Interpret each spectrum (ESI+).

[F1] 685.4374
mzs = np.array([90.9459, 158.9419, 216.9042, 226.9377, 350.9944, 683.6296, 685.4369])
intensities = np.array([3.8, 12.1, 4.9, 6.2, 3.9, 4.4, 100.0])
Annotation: Best ion formula, uncertain: C42H63NaO4P+. This ion alone may not settle the call. Retention 541 s.

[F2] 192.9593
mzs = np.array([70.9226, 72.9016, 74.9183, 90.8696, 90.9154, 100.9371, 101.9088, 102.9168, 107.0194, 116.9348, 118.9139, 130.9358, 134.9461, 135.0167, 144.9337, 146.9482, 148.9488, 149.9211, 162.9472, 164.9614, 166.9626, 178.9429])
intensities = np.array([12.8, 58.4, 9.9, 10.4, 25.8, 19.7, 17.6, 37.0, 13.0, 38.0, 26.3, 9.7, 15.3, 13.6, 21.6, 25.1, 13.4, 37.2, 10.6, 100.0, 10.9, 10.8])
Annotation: Reads as inorganic or metal-containing ion. Retention 567 s.

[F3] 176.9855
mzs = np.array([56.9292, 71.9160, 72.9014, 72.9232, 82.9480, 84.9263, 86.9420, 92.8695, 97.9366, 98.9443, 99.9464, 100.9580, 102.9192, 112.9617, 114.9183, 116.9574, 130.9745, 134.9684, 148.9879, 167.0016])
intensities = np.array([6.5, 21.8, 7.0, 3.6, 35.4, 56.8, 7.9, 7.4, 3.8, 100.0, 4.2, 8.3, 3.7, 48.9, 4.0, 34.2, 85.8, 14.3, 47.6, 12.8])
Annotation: Reads as inorganic or metal-containing ion. Retention 570 s.

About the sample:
Instrument: impact HD
Preparation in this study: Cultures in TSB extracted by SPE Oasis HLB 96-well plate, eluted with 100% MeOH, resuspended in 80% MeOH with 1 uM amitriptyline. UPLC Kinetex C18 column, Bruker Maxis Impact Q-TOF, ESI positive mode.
This injection: run type: pooled QC
Dataset: Human Skin Microbiome Isolates
